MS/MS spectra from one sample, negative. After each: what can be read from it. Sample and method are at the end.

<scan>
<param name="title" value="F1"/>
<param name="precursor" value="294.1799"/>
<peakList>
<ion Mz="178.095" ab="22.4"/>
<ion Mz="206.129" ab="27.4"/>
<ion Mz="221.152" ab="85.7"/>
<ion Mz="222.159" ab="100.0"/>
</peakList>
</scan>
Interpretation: Composition C17H25O4-; not identified further. What was isolated is the M+1 isotope of that ion. Eluted at 4.9 min. Energy setting: 30.

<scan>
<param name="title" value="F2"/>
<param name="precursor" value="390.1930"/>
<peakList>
<ion Mz="147.044" ab="19.9"/>
<ion Mz="164.071" ab="100.0" assignment="C9H10NO2-"/>
<ion Mz="206.082" ab="12.7" assignment="C11H12NO3- (loss of C10H16O3)"/>
</peakList>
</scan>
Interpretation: C21H28NO6-; most likely C21H29NO6 as [M-H]-. No structure assigned. This scan alone may not settle the call. Confidence 0.77. Eluted at 4.5 min. Energy setting: 30.

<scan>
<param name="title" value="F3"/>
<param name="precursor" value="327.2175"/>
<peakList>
<ion Mz="171.102" ab="100.0" assignment="C9H15O3- (loss of C9H16O2)"/>
<ion Mz="183.139" ab="28.9" assignment="C11H19O2- (loss of C7H12O3)"/>
<ion Mz="211.135" ab="80.6"/>
</peakList>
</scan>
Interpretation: Ion formula probably C18H31O5-. Confidence 0.81. Eluted at 4.5 min. Energy setting: 30.

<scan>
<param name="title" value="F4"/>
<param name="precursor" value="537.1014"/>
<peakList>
<ion Mz="147.046" ab="10.3" assignment="C9H7O2-"/>
<ion Mz="164.071" ab="41.5"/>
<ion Mz="173.046" ab="15.4" assignment="C7H9O5-"/>
<ion Mz="179.034" ab="13.4" assignment="C9H7O4- caffeate"/>
<ion Mz="201.017" ab="29.5" assignment="C9H6NaO4-"/>
<ion Mz="328.196" ab="13.5"/>
<ion Mz="330.172" ab="38.6"/>
<ion Mz="335.076" ab="9.7" assignment="C16H15O8-"/>
<ion Mz="374.991" ab="10.0"/>
<ion Mz="375.070" ab="100.0" assignment="C16H16NaO9- (loss of C9H6O3)"/>
<ion Mz="519.250" ab="17.2"/>
</peakList>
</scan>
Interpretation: [M+Na-2H]- of C25H24O12, probably 3,4-di-O-caffeoylquinic acid, O=C(C=Cc1ccc(O)c(O)c1)OC1CC(O)(C(=O)O)CC(O)C1OC(=O)C=Cc1ccc(O)c(O)c1. Class: Organooxygen compounds. This ion alone may not settle the call. Confidence 0.73. The spectrum may be mixed. Eluted at 4.9 min. Energy setting: 30.

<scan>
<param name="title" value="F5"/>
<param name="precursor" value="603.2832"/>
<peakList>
<ion Mz="133.029" ab="9.2" assignment="C8H5O2-"/>
<ion Mz="135.044" ab="7.9"/>
<ion Mz="161.024" ab="81.3" assignment="C9H5O3-"/>
<ion Mz="179.037" ab="5.2"/>
<ion Mz="603.284" ab="100.0" assignment="precursor"/>
</peakList>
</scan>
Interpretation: Ion formula probably C32H43O11-. Confidence 0.68. Eluted at 4.6 min. Energy setting: 30.

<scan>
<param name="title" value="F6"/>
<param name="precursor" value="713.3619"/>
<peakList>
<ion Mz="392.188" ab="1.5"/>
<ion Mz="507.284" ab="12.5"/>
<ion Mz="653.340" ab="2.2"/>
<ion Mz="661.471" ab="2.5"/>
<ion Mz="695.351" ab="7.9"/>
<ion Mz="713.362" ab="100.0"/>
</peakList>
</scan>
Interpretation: Ion formula probably C32H57O17-. This scan alone may not settle the call. Eluted at 4.6 min. Energy setting: 30.

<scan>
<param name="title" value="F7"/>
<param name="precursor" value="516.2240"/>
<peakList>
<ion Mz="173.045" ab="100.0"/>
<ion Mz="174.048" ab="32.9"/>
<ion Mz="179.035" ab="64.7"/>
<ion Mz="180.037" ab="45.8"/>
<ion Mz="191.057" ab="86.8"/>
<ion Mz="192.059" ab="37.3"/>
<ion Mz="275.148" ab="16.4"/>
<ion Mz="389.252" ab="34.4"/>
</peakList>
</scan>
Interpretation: Not annotated. The spectrum may be mixed. Eluted at 4.8 min. Energy setting: 30.

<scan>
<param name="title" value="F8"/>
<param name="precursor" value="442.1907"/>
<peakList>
<ion Mz="164.071" ab="38.5" assignment="C9H10NO2-"/>
<ion Mz="214.181" ab="13.6" assignment="C12H24NO2-"/>
<ion Mz="362.234" ab="100.0" assignment="C21H32NO4- (loss of SO3)"/>
</peakList>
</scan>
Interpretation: C21H32NO7S-; most likely C21H33NO7S as [M-H]-. No structure assigned. Class: Carboxylic acids and derivatives. Confidence 0.84. Eluted at 4.9 min. Energy setting: 30.
Ranked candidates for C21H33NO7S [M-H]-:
- O=C(CCCCCCCCCCCOS(=O)(=O)O)NC(Cc1ccccc1)C(=O)O (in silico): 0.21
- other: 0.79

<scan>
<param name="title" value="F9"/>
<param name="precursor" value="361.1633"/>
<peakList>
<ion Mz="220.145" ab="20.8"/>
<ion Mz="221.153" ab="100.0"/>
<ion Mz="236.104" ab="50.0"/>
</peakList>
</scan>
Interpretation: Composition C18H26NaO6-; not identified further. This ion alone may not settle the call. Eluted at 4.9 min. Energy setting: 30.

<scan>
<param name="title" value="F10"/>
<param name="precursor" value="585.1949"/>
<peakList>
<ion Mz="157.025" ab="8.0"/>
<ion Mz="201.017" ab="100.0" assignment="C9H6NaO4-"/>
<ion Mz="499.198" ab="11.9" assignment="C27H31O9- (loss of CH3NaO3)"/>
</peakList>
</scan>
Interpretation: C28H34NaO12-; most likely C28H36O12 as [M+Na-2H]-. No structure assigned. This ion alone may not settle the call. Confidence 0.92. Eluted at 4.7 min. Energy setting: 30.

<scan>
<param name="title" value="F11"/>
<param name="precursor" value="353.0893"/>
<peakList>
<ion Mz="135.043" ab="12.7"/>
<ion Mz="173.046" ab="11.8" assignment="C7H9O5- (loss of C9H8O4)"/>
<ion Mz="191.056" ab="100.0" assignment="C7H11O6- (loss of C9H6O3)"/>
</peakList>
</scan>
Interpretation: [M-H]- of C16H18O9: Chlorogenic Acid, O=C(C=Cc1ccc(O)c(O)c1)OC1CC(O)(C(=O)O)CC(O)C1O, or an isomer much like it. Class: Organooxygen compounds. Confidence 0.97. Eluted at 4.6 min. Energy setting: 30.
Ranked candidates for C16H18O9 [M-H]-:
- Chlorogenic Acid, O=C(C=Cc1ccc(O)c(O)c1)OC1CC(O)(C(=O)O)CC(O)C1O: 0.44
- other: 0.56

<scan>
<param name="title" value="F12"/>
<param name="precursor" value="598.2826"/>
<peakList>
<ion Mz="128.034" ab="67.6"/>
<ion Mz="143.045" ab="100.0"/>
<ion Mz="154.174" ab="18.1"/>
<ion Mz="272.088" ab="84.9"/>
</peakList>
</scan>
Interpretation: Ion formula probably C28H44N3O9S-. This scan alone may not settle the call. Eluted at 4.9 min. Energy setting: 30.

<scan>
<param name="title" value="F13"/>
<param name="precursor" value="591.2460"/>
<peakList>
<ion Mz="134.817" ab="8.2"/>
<ion Mz="161.024" ab="100.0" assignment="C9H5O3-"/>
<ion Mz="591.247" ab="61.9" assignment="precursor"/>
</peakList>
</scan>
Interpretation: C30H39O12-; most likely C30H40O12 as [M-H]-. No structure assigned. This scan alone may not settle the call. Confidence 0.89. Eluted at 4.6 min. Energy setting: 30.

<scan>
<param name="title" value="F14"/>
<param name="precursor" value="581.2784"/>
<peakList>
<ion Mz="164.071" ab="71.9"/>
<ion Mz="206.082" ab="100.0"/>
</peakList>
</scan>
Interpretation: Ion formula probably C30H43O11-. What was isolated is the M+2 isotope of that ion. Eluted at 4.8 min. Energy setting: 30.

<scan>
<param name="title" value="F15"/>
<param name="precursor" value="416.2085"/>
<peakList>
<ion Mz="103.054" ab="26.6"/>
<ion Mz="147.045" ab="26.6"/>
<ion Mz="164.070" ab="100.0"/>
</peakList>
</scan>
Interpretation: Composition C23H30NO6-; not identified further. This scan alone may not settle the call. Eluted at 4.6 min. Energy setting: 30.

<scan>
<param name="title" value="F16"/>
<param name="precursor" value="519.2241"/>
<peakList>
<ion Mz="135.045" ab="9.3" assignment="C8H7O2-"/>
<ion Mz="161.024" ab="100.0" assignment="C9H5O3-"/>
<ion Mz="519.224" ab="44.8" assignment="precursor"/>
</peakList>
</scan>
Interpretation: Ion formula probably C27H35O10-. Confidence 0.73. Eluted at 4.6 min. Energy setting: 30.

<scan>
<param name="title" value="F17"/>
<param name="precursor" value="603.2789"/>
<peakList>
<ion Mz="161.024" ab="100.0" assignment="C9H5O3-"/>
<ion Mz="179.035" ab="13.8" assignment="C9H7O4-"/>
<ion Mz="603.283" ab="96.8" assignment="precursor"/>
</peakList>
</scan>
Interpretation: Ion formula probably C32H43O11-. Confidence 0.68. Eluted at 4.7 min. Energy setting: 30.

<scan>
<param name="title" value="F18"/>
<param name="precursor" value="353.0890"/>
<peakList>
<ion Mz="135.045" ab="31.4" assignment="C8H7O2-"/>
<ion Mz="191.056" ab="100.0" assignment="C7H11O6- (loss of C9H6O3)"/>
</peakList>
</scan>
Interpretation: [M-H]- of C16H18O9: Chlorogenic Acid, O=C(C=Cc1ccc(O)c(O)c1)OC1CC(O)(C(=O)O)CC(O)C1O, or an isomer much like it. Class: Organooxygen compounds. Confidence 0.96. Eluted at 4.8 min. Energy setting: 30.
Ranked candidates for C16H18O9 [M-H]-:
- Chlorogenic Acid, O=C(C=Cc1ccc(O)c(O)c1)OC1CC(O)(C(=O)O)CC(O)C1O: 0.44
- other: 0.56

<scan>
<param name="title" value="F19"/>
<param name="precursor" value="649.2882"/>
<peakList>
<ion Mz="161.025" ab="46.1" assignment="C9H5O3-"/>
<ion Mz="605.298" ab="100.0" assignment="C32H45O11- (loss of CO2)"/>
<ion Mz="606.710" ab="6.9"/>
</peakList>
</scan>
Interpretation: Ion formula probably C33H45O13-. Confidence 0.83. Eluted at 4.9 min. Energy setting: 30.

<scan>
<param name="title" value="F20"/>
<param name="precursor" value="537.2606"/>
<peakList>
<ion Mz="147.046" ab="7.9" assignment="C9H7O2-"/>
<ion Mz="164.072" ab="75.3" assignment="C9H10NO2-"/>
<ion Mz="201.019" ab="14.5"/>
<ion Mz="206.082" ab="29.0" assignment="C11H12NO3-"/>
<ion Mz="328.191" ab="34.5" assignment="C20H26NO3-"/>
<ion Mz="330.171" ab="80.5" assignment="C19H24NO4-"/>
<ion Mz="375.070" ab="100.0"/>
<ion Mz="407.182" ab="5.0" assignment="C20H27N2O7- (loss of C10H10)"/>
<ion Mz="519.252" ab="28.2" assignment="C30H35N2O6- (loss of H2O)"/>
<ion Mz="537.260" ab="75.5" assignment="precursor"/>
</peakList>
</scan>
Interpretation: C30H37N2O7-; most likely C30H38N2O7 as [M-H]-. No structure assigned. Confidence 0.78. Eluted at 4.9 min. Energy setting: 30.

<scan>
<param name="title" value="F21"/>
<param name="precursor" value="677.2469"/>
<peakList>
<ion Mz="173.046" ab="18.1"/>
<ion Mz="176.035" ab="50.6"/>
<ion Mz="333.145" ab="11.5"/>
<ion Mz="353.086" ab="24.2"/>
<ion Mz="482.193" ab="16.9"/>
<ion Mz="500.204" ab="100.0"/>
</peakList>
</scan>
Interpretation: Tentative formulas, best first: C34H37N4O11- (score 0.10, explains 100%). Eluted at 4.6 min. Energy setting: 30.

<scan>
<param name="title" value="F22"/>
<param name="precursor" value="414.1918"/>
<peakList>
<ion Mz="103.054" ab="7.1" assignment="C8H7-"/>
<ion Mz="147.044" ab="38.3" assignment="C9H7O2-"/>
<ion Mz="164.072" ab="100.0" assignment="C9H10NO2-"/>
<ion Mz="164.141" ab="4.5"/>
<ion Mz="206.081" ab="7.6" assignment="C11H12NO3-"/>
<ion Mz="334.203" ab="48.0"/>
</peakList>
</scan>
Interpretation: Ion formula probably C23H28NO6-. Confidence 0.89. Eluted at 4.5 min. Energy setting: 30.

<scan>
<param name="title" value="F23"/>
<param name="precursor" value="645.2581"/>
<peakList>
<ion Mz="135.043" ab="6.2"/>
<ion Mz="161.024" ab="38.0" assignment="C9H5O3-"/>
<ion Mz="559.255" ab="11.9" assignment="C30H39O10- (loss of C3H2O3)"/>
<ion Mz="601.265" ab="100.0" assignment="C32H41O11- (loss of CO2)"/>
</peakList>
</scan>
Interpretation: Ion formula probably C33H41O13-. Confidence 0.67. Eluted at 4.7 min. Energy setting: 30.

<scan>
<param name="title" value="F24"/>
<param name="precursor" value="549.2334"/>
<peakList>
<ion Mz="161.024" ab="100.0" assignment="C9H5O3-"/>
<ion Mz="161.494" ab="10.6"/>
<ion Mz="173.045" ab="23.4" assignment="C7H9O5-"/>
<ion Mz="549.236" ab="23.4" assignment="precursor"/>
</peakList>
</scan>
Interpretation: Ion formula probably C28H37O11-. This scan alone may not settle the call. Confidence 0.74. Eluted at 4.7 min. Energy setting: 30.

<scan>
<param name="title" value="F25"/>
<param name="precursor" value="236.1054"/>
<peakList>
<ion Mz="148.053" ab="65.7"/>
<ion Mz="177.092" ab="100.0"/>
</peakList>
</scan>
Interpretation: Ion formula probably C11H14N3O3-. This scan alone may not settle the call. Eluted at 4.9 min. Energy setting: 30.

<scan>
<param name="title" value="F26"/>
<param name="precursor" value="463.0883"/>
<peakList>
<ion Mz="300.028" ab="100.0" assignment="C15H8O7-•"/>
<ion Mz="301.038" ab="28.6"/>
</peakList>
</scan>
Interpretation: [M-H]- of C21H20O12; probably Hyperoside, O=c1c(OC2OC(CO)C(O)C(O)C2O)c(-c2ccc(O)c(O)c2)oc2cc(O)cc(O)c12 or a near isomer. Class: Flavonoids. Confidence 0.81. Eluted at 4.9 min. Energy setting: 30.
Ranked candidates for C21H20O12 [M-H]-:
- Hyperoside, O=c1c(OC2OC(CO)C(O)C(O)C2O)c(-c2ccc(O)c(O)c2)oc2cc(O)cc(O)c12: 0.28
- Isoquercitroside, O=c1c(OC2OC(C(O)CO)C(O)C2O)c(-c2ccc(O)c(O)c2)oc2cc(O)cc(O)c12: 0.09
- other: 0.63

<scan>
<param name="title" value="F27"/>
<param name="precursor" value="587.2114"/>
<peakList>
<ion Mz="161.024" ab="63.0" assignment="C9H5O3-"/>
<ion Mz="201.017" ab="6.8" assignment="C9H6NaO4-"/>
<ion Mz="519.225" ab="100.0" assignment="C27H35O10- (loss of CHNaO2)"/>
</peakList>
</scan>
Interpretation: Ion formula probably C28H36NaO12-. This ion alone may not settle the call. Confidence 0.71. Eluted at 4.7 min. Energy setting: 30.

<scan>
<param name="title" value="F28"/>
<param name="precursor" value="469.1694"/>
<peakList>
<ion Mz="113.025" ab="47.7" assignment="C5H5O3-"/>
<ion Mz="127.001" ab="100.0"/>
<ion Mz="315.181" ab="82.6" assignment="C16H27O6- (loss of CH2N2O7)"/>
</peakList>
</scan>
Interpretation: Ion formula probably C17H29N2O13-. This scan alone may not settle the call. Confidence 0.72. Eluted at 4.5 min. Energy setting: 30.
Ranked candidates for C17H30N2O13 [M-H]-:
- O-(3-O-galactosyl-N-acetyl-galactosaminyl)-serine, CC(=O)NC1C(OCC(N)C(=O)O)OC(CO)C(O)C1OC1OC(CO)C(O)C(O)C1O: 0.34
- other: 0.66

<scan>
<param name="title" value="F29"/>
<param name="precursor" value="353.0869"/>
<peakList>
<ion Mz="135.046" ab="16.5"/>
<ion Mz="191.056" ab="100.0" assignment="C7H11O6- (loss of C9H6O3)"/>
</peakList>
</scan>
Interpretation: [M-H]- of C16H18O9: Chlorogenic Acid, O=C(C=Cc1ccc(O)c(O)c1)OC1CC(O)(C(=O)O)CC(O)C1O, or an isomer much like it. Confidence 0.94. Eluted at 4.5 min. Energy setting: 30.
Ranked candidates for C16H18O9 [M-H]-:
- Chlorogenic Acid, O=C(C=Cc1ccc(O)c(O)c1)OC1CC(O)(C(=O)O)CC(O)C1O: 0.39
- Cryptochlorogenic acid, O=C(C=Cc1ccc(O)c(O)c1)OC1C(O)CC(O)(C(=O)O)CC1O: 0.07
- 1-Caffeoylquinic acid, O=C(C=Cc1ccc(O)c(O)c1)OC1(C(=O)O)CC(O)C(O)C(O)C1: 0.04
- other: 0.50

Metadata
Organism: Ipomoea batatas
Instrument: Shimadzu LCMS-9030
Extract: 80% methanol
Method: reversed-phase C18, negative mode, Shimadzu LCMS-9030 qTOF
Strain: Blesbok
Material: leaves
This injection: number: 4
Dataset: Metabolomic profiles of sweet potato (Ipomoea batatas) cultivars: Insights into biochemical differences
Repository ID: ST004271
